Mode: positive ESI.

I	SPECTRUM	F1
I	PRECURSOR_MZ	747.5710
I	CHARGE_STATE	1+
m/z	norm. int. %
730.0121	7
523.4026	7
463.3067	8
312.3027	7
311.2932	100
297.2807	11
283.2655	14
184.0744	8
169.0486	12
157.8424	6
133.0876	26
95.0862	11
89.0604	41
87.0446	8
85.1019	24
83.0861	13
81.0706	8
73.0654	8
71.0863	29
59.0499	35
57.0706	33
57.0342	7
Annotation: Unassigned. Retention time: 389 s.

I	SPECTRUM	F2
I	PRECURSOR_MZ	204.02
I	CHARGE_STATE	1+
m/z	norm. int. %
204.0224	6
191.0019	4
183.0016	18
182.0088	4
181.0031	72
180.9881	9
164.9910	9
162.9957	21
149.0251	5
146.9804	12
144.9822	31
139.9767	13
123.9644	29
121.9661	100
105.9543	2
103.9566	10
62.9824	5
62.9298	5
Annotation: Likely metal adduct ion. (p = 0.71). Retention time: 390 s.

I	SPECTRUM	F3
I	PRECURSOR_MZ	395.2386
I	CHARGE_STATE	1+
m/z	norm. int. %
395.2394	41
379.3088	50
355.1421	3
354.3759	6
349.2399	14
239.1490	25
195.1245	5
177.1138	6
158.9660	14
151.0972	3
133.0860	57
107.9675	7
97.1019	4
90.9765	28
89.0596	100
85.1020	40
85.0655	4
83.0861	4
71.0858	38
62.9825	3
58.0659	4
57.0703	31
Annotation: Not annotated. Retention time: 390 s.

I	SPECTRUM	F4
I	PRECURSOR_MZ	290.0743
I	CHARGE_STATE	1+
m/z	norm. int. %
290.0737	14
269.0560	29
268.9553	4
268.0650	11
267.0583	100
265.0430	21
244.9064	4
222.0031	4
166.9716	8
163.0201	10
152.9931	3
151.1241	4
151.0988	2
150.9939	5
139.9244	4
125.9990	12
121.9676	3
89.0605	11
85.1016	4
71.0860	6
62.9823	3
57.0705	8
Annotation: Not annotated. Retention time: 391 s.

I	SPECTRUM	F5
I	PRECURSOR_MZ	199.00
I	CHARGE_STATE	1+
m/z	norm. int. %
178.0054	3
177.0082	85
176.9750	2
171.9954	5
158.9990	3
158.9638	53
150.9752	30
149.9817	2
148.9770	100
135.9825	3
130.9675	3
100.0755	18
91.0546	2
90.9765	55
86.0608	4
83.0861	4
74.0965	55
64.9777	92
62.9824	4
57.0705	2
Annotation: Likely inorganic or metal-containing ion. (p = 0.80). Retention time: 392 s.

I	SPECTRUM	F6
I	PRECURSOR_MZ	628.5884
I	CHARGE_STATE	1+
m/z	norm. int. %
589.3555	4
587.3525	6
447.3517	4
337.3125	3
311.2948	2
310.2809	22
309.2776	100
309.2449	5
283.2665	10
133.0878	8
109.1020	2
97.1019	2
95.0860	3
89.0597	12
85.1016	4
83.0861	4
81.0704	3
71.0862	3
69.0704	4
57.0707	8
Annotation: No confident match or formula. Retention time: 393 s.

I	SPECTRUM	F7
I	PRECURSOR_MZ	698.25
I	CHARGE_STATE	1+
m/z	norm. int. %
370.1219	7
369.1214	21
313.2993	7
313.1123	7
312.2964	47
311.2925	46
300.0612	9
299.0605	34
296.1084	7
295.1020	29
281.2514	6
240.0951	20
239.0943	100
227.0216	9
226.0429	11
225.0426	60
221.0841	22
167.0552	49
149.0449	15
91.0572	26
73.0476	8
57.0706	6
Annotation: Likely siloxane background ion. (p = 0.95). Retention time: 393 s.

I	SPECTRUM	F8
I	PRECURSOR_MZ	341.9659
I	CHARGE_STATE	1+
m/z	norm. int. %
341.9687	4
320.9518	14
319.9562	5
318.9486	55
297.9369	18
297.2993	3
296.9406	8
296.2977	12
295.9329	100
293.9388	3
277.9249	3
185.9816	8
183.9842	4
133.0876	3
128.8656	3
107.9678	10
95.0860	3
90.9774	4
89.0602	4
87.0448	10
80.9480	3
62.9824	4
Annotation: Likely inorganic or metal-containing ion. (p = 0.80). Retention time: 393 s.

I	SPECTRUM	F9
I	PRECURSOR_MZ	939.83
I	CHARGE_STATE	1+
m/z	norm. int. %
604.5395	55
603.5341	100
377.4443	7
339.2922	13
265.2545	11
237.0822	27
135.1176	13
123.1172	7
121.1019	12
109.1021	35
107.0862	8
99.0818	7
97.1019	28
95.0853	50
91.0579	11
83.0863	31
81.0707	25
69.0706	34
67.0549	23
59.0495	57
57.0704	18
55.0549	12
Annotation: No confident match or formula. Retention time: 394 s.

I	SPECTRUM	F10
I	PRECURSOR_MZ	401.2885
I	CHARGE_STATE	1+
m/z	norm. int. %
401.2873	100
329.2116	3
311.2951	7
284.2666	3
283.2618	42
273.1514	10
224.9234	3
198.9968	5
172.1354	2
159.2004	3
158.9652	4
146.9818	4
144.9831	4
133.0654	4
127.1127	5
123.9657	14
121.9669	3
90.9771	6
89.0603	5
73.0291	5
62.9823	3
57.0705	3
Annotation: No annotation. Retention time: 394 s.

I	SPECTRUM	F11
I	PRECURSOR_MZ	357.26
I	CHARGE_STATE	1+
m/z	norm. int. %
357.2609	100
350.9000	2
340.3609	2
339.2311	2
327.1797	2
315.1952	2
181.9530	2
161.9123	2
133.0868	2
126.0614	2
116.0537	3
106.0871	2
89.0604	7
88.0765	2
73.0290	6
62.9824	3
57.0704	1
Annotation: Unknown. Retention time: 394 s.

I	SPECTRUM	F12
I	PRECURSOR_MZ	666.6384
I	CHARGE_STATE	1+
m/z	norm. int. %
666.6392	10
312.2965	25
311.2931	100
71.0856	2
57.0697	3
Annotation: Not annotated. Retention time: 395 s.

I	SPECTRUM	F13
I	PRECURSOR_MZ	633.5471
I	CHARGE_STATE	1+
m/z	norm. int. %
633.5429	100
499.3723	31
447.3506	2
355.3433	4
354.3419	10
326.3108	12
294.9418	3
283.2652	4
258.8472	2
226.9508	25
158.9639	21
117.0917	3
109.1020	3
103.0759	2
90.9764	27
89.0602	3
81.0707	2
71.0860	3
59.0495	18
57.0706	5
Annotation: Unassigned. Retention time: 397 s.

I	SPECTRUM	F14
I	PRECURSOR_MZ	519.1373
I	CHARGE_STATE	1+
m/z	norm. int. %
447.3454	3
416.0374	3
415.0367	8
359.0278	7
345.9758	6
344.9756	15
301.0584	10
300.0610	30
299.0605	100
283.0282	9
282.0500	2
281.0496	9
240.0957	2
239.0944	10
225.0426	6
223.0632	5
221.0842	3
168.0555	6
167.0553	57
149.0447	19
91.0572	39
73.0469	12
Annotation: Likely siloxane background ion. (p = 0.95). Retention time: 398 s.

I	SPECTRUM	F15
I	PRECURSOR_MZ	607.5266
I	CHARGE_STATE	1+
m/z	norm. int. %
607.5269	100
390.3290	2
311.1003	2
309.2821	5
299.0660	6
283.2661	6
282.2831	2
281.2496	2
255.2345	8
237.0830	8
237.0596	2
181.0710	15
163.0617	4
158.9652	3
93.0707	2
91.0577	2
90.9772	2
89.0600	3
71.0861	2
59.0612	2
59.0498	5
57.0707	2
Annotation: Unassigned. Retention time: 400 s.

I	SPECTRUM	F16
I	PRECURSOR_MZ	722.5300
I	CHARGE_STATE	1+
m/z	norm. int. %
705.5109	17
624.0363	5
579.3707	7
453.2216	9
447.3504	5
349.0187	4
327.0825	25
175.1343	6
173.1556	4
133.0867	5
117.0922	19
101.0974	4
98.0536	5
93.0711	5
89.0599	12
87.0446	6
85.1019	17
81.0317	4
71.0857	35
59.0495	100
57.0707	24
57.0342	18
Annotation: Not annotated. Retention time: 401 s.

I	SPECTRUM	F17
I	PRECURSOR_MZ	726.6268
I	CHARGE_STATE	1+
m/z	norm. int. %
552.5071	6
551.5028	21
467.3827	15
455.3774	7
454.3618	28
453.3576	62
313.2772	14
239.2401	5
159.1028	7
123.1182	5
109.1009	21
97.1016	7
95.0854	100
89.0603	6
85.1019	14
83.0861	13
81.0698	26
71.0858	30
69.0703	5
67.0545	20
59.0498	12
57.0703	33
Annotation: Unknown. Retention time: 401 s.

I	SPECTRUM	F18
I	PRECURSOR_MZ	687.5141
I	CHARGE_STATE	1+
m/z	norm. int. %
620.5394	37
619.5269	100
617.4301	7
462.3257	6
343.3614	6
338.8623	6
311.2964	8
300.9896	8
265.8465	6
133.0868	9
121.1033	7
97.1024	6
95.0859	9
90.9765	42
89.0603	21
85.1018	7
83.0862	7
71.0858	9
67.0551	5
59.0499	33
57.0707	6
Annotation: Unassigned. Retention time: 402 s.

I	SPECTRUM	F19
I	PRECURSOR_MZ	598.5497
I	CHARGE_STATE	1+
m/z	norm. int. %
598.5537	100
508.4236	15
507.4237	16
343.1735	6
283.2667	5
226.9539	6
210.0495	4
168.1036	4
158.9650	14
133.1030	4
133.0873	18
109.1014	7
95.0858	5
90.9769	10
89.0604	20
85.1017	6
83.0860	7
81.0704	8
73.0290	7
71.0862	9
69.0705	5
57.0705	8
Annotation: Not annotated. Retention time: 403 s.

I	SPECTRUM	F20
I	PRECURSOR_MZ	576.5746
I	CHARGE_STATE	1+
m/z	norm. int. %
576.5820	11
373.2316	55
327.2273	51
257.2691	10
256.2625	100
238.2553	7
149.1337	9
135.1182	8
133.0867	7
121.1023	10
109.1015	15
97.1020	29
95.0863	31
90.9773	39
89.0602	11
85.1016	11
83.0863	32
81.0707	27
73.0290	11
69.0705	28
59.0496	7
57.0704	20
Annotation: No annotation. Retention time: 405 s.

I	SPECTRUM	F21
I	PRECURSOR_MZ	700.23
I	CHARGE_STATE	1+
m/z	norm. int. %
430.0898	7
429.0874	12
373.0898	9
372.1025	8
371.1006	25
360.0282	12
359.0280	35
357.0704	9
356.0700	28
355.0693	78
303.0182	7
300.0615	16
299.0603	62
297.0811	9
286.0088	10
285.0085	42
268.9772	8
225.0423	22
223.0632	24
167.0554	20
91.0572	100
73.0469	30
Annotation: Likely siloxane background ion. (p = 0.95). Retention time: 406 s.

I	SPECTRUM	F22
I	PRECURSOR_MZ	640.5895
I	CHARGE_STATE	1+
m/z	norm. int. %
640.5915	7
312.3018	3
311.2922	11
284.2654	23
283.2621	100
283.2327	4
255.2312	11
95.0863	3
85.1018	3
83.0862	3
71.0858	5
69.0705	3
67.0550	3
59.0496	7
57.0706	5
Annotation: No annotation. Retention time: 406 s.

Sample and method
Acquired on: Q Exactive
Preparation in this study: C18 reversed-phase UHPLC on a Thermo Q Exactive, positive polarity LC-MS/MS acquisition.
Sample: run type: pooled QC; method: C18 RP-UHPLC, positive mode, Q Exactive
Title: ONR HumanStudy
